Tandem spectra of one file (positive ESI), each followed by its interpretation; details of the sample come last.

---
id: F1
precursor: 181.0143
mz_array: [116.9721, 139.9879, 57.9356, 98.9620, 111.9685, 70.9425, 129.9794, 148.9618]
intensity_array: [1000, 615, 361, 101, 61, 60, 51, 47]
Reads as inorganic or metal-containing ion. Estimated probability 0.80. Retention time: 13.2 min.

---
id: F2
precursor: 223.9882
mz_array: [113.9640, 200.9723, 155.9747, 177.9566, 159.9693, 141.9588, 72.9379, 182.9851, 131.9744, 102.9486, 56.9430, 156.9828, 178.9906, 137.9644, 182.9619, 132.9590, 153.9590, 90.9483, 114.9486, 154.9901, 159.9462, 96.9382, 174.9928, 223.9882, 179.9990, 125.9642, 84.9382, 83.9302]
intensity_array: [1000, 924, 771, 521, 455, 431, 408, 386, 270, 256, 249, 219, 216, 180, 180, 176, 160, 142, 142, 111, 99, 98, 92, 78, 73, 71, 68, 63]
Reads as inorganic or metal-containing ion. Estimated probability 0.80. Retention time: 13.2 min.

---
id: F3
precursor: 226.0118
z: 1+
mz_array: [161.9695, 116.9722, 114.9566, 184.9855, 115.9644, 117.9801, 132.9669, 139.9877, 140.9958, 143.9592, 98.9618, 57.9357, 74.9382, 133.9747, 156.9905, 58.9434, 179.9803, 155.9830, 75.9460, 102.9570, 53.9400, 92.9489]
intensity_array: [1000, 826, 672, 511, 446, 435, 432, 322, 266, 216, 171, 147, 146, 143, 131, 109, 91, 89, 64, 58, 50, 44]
Reads as inorganic or metal-containing ion. Estimated probability 0.80. Retention time: 13.2 min.

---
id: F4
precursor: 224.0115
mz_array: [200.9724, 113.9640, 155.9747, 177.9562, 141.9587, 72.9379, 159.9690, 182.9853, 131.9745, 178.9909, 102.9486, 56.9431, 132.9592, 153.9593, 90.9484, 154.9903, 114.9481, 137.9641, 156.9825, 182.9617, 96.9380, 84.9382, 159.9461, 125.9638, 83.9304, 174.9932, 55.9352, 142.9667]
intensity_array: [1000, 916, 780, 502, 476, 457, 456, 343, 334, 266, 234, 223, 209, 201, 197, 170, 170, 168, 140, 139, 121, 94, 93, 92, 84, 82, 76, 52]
Reads as inorganic or metal-containing ion. Estimated probability 0.80. Retention time: 13.2 min.

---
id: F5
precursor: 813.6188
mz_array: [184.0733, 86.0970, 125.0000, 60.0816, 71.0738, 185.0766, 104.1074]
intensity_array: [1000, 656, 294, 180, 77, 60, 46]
Low-mass fragments fit 86.0970 C5H12N+, 60.0816 C3H10N+. Formula: undetermined. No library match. Retention time: 13.2 min.

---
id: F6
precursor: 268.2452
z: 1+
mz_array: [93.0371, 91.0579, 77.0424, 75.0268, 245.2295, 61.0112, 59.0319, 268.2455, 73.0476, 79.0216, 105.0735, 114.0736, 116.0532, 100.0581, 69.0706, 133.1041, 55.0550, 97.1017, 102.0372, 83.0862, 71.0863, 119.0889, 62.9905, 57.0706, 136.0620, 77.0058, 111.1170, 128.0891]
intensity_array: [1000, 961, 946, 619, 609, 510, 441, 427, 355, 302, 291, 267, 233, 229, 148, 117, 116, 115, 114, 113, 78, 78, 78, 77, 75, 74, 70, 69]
Low-mass fragments fit 57.0706 C4H9+, 55.0550 C4H7+. Formula: undetermined. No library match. Retention time: 13.2 min.

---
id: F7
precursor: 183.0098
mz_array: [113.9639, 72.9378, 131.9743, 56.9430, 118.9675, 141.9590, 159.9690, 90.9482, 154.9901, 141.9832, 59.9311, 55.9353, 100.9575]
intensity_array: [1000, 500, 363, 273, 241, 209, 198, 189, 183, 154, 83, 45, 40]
Reads as inorganic or metal-containing ion. Estimated probability 0.80. Retention time: 13.2 min.

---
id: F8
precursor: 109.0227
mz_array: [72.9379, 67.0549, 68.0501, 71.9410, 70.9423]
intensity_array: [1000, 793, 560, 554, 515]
Reads as inorganic or metal-containing ion. This scan alone may not settle the call. Estimated probability 0.78. Retention time: 13.2 min.

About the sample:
Species: Mus musculus
MS platform: Q Exactive
Preparation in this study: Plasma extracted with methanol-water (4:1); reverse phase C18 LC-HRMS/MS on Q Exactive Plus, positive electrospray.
Extract: methanol-water (4:1)
Method: C18 positive, Q Exactive Plus
Strain: C57Bl/6j
Material: blood plasma
Health: healthy
Treatment: prebiotic
Dataset: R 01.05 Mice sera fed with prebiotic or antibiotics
Tags: C57Bl/6, Mice, plasma
Repository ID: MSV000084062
